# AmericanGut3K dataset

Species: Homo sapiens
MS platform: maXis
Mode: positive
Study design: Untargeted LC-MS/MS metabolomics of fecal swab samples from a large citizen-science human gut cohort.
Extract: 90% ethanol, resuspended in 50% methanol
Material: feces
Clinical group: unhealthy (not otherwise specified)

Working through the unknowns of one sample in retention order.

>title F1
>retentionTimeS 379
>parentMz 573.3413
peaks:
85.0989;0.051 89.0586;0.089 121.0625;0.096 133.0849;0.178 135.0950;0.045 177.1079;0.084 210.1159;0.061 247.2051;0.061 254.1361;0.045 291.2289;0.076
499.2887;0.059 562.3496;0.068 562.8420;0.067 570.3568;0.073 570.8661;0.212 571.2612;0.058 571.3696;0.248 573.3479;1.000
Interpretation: Small ions: 89.0586 C4H9O2+. No formula scored well. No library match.

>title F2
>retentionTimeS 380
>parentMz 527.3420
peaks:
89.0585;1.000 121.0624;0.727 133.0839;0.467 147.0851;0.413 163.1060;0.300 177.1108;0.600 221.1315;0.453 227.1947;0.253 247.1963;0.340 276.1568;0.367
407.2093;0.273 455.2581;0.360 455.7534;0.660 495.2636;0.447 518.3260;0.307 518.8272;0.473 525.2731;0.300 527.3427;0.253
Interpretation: Best ion formula, uncertain: C25H51O11+. A better scan would help confirm this. Some main peaks are unassigned, so the spectrum may be mixed.

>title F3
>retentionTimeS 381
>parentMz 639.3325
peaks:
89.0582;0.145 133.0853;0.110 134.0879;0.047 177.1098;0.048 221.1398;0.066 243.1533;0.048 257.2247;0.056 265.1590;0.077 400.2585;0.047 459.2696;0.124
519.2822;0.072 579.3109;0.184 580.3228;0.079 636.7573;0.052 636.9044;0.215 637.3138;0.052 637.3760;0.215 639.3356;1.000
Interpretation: Best ion formula, uncertain: C31H52NaO12+. A better scan would help confirm this.

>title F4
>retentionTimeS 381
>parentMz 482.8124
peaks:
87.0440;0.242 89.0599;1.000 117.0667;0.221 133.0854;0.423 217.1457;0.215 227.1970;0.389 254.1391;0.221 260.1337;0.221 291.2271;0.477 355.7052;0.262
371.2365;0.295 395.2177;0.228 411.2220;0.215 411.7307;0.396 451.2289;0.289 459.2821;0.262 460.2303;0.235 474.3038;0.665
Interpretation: Small ions: 89.0599 C4H9O2+, 87.0440 C4H7O2+. No formula scored well. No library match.

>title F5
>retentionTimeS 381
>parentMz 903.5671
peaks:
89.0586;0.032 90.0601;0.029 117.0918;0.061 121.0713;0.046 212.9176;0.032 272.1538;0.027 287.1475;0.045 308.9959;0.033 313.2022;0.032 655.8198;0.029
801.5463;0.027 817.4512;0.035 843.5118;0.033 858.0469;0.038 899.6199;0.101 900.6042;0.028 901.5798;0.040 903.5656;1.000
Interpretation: Best ion formula, uncertain: C45H84NaO16+. This ion alone may not settle the call.

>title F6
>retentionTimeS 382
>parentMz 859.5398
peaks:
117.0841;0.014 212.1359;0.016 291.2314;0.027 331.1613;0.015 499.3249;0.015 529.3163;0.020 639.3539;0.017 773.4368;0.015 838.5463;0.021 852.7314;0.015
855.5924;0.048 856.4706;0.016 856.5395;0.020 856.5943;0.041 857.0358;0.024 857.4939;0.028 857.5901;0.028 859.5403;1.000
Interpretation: Best ion formula, uncertain: C43H80NaO15+. A better scan would help confirm this.

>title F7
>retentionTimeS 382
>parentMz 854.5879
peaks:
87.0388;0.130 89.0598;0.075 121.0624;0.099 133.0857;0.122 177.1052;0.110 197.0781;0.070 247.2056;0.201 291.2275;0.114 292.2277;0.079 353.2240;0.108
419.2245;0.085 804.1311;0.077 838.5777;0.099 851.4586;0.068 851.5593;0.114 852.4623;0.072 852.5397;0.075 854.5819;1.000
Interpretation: Best ion formula, uncertain: C43H84NO15+. A better scan would help confirm this.

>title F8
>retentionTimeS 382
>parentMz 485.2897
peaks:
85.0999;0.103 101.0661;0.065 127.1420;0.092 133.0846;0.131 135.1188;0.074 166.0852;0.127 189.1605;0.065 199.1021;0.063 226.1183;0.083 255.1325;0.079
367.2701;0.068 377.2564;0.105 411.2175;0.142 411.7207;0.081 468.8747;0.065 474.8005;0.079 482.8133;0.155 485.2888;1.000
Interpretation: Best ion formula, uncertain: C29H41O6+. This spectrum alone may not be enough to confirm it.
